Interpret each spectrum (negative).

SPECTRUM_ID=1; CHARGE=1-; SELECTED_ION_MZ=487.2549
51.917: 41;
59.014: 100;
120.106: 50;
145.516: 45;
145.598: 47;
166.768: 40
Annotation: Composition C24H39O10-; not identified further. This scan alone may not settle the call. Much of the strong signal is not assigned to this ion. The spectrum may be mixed. Retention 7.0 min. CE 30.

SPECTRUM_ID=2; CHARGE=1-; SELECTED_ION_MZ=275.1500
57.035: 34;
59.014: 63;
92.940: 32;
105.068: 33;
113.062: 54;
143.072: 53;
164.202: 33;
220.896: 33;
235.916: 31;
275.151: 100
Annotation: Composition C13H23O6-; not identified further. This scan alone may not settle the call. Retention 7.0 min. CE 30.

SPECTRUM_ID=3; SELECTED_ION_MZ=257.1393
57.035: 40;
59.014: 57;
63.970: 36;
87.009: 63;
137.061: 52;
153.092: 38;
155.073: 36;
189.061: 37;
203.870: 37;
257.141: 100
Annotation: Ion formula probably C13H21O5-. Estimated probability 0.55. The spectrum may be mixed. Retention 7.1 min. CE 30.
Annotated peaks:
  m/z 257.141 precursor
  m/z 153.092 C9H13O2-
  m/z 137.061 C8H9O2-
  m/z 87.009 C3H3O3-
  m/z 59.014 C2H3O2-
  m/z 57.035 C3H5O-

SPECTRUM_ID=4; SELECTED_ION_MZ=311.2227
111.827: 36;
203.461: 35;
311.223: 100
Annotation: Composition C18H31O4-; not identified further. This scan alone may not settle the call. The spectrum may be mixed. Retention 7.1 min. CE 30.

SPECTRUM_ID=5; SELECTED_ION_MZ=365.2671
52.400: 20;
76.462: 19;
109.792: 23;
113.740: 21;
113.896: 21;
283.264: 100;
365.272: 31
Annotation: Composition C20H38NaO4-; not identified further. This ion alone may not settle the call. Retention 7.1 min. CE 30.

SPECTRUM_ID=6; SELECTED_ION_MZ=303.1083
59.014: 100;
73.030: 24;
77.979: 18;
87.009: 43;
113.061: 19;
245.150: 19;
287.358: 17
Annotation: Composition C13H19O8-; not identified further. This scan alone may not settle the call. Estimated probability 0.91. The spectrum may be mixed. Retention 7.2 min. CE 30.
Annotated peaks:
  m/z 113.061 C6H9O2-
  m/z 87.009 C3H3O3-
  m/z 73.030 C3H5O2-
  m/z 59.014 C2H3O2-

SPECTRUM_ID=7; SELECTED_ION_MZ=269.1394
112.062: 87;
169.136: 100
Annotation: Ion formula probably C14H21O5-. This scan alone may not settle the call. The spectrum may be mixed. Retention 7.2 min. CE 30.

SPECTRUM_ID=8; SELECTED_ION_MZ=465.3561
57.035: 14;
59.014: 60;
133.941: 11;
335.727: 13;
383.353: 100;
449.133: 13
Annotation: No confident match or formula. The spectrum may be mixed. Retention 7.2 min. CE 30.

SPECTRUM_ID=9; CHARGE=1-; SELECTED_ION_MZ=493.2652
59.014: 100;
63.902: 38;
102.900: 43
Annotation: Ion formula probably C23H41O11-. This ion alone may not settle the call. Estimated probability 0.84. The spectrum may be mixed. Retention 7.3 min. CE 30.
Annotated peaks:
  m/z 59.014 C2H3O2-

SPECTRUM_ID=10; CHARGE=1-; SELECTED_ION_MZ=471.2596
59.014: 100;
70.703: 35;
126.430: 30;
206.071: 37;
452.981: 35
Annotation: Ion formula probably C24H39O9-. This ion alone may not settle the call. Much of the strong signal is not assigned to this ion. The spectrum may be mixed. Retention 7.3 min. CE 30.

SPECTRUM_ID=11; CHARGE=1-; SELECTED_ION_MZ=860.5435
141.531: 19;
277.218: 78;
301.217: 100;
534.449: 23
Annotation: Tentatively the lipid PC 40:8;O2 (C48H80NO10P, [M-H]-). This scan alone may not settle the call. Estimated probability 0.66. Retention 7.4 min. CE 30.
Annotated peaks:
  m/z 301.217 C20H29O2-
  m/z 277.218 C18H29O2-

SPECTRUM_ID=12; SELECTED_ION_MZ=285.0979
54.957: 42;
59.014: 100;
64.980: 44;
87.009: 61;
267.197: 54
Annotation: Ion formula probably C13H17O7-. Estimated probability 0.90. The spectrum may be mixed. Retention 7.4 min. CE 30.
Annotated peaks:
  m/z 87.009 C3H3O3-
  m/z 59.014 C2H3O2-

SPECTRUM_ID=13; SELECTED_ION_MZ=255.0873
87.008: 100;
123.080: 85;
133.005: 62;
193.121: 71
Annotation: Ion formula probably C12H15O6-. The spectrum may be mixed. Retention 7.6 min. CE 30.

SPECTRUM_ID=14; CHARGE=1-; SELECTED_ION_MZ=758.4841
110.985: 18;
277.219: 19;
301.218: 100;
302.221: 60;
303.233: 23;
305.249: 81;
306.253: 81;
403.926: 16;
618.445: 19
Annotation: Ion formula probably C44H70O8P-. The selected precursor is its M+1 isotope peak. Retention 7.6 min. CE 30.

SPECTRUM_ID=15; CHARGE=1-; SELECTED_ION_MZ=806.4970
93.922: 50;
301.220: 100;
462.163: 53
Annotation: Ion formula probably C44H73NO10P-. This ion alone may not settle the call. Retention 7.7 min. CE 30.

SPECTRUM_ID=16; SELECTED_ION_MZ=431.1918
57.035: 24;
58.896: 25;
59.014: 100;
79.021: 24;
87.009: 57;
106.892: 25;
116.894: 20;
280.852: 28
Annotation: Ion formula probably C20H31O10-. Estimated probability 0.80. The spectrum may be mixed. Retention 7.7 min. CE 30.
Annotated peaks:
  m/z 87.009 C3H3O3-
  m/z 59.014 C2H3O2-
  m/z 57.035 C3H5O-

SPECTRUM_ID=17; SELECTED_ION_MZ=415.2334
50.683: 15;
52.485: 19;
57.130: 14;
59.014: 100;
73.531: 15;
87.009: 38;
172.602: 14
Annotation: Ion formula probably C21H35O8-. Estimated probability 0.65. The spectrum may be mixed. Retention 7.7 min. CE 30.
Annotated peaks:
  m/z 87.009 C3H3O3-
  m/z 59.014 C2H3O2-

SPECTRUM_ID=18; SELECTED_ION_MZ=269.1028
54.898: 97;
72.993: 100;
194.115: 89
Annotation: Ion formula probably C13H17O6-. The spectrum may be mixed. Retention 7.7 min. CE 30.

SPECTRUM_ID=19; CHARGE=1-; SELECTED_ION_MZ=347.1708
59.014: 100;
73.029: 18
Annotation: Composition C16H27O8-; not identified further. This ion alone may not settle the call. Estimated probability 0.98. The spectrum may be mixed. Retention 7.7 min. CE 30.
Annotated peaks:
  m/z 73.029 C3H5O2-
  m/z 59.014 C2H3O2-

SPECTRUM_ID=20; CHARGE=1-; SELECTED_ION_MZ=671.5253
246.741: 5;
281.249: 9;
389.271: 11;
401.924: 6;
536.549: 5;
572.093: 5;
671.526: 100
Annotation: Ion formula probably C42H71O6-. Retention 7.8 min. CE 30.

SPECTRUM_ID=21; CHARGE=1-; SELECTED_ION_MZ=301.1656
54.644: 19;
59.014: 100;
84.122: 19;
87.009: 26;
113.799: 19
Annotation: Composition C15H25O6-; not identified further. Estimated probability 1.00. The spectrum may be mixed. Retention 7.8 min. CE 30.
Annotated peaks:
  m/z 87.009 C3H3O3-
  m/z 59.014 C2H3O2-

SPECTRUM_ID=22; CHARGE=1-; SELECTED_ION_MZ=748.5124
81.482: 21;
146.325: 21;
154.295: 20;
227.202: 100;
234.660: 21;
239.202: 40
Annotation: Composition C39H75NO10P-; not identified further. Likely class: Glycerophospholipids. Estimated probability 0.99. Retention 7.9 min. CE 30.
Annotated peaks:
  m/z 239.202 C15H27O2-
  m/z 227.202 C14H27O2-

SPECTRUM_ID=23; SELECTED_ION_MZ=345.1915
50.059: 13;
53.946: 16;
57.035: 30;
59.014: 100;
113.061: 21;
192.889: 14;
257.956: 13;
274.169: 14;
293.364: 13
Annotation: Composition C17H29O7-; not identified further. This scan alone may not settle the call. Estimated probability 0.91. The spectrum may be mixed. Retention 8.0 min. CE 30.
Annotated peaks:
  m/z 113.061 C6H9O2-
  m/z 59.014 C2H3O2-
  m/z 57.035 C3H5O-

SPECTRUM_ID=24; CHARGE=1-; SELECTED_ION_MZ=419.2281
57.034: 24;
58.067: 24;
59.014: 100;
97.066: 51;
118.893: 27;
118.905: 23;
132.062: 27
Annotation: Composition C20H35O9-; not identified further. This scan alone may not settle the call. Estimated probability 0.92. Retention 8.0 min. CE 30.
Annotated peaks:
  m/z 97.066 C6H9O-
  m/z 59.014 C2H3O2-
  m/z 57.034 C3H5O-

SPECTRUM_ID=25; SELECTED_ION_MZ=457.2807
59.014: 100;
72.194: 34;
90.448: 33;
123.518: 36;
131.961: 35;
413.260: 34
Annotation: Composition C24H41O8-; not identified further. This scan alone may not settle the call. Much of the strong signal is not assigned to this ion. The spectrum may be mixed. Retention 8.0 min. CE 30.

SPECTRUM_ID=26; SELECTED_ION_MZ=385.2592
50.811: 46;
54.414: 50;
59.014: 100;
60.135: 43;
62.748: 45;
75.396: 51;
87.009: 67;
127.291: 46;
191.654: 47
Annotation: Ion formula probably C21H37O6-. Much of the strong signal is not assigned to this ion. The spectrum may be mixed. Retention 8.0 min. CE 30.

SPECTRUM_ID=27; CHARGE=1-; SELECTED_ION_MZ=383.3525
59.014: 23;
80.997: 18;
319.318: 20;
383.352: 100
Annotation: Ion formula probably C24H47O3-. The spectrum may be mixed. Retention 8.1 min. CE 30.

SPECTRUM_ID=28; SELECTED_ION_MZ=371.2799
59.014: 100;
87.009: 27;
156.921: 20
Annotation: Ion formula probably C21H39O5-. Estimated probability 0.71. The spectrum may be mixed. Retention 8.1 min. CE 30.
Annotated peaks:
  m/z 87.009 C3H3O3-
  m/z 59.014 C2H3O2-

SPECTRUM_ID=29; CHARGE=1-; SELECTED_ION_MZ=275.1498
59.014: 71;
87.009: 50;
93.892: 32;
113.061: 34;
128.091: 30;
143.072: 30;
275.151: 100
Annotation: Ion formula probably C13H23O6-. Estimated probability 0.72. Retention 8.1 min. CE 30.
Annotated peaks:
  m/z 275.151 precursor
  m/z 113.061 C6H9O2-
  m/z 87.009 C3H3O3-
  m/z 59.014 C2H3O2-

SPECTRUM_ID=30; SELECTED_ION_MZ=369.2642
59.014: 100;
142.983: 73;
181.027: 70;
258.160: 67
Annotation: Ion formula probably C21H37O5-. The spectrum may be mixed. Retention 8.1 min. CE 30.

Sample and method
Source: Caenorhabditis elegans
MS platform: Thermo Orbitrap ID-X Tribrid
Method: negative mode lipidomics, C18
Genotype: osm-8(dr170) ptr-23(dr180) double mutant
Time: day 1 adult
Medium: NGM plates with OP50, 51 mM NaCl
Material: whole worms (day 1 adults)
This injection: sample source: C.Elegans tissue
Data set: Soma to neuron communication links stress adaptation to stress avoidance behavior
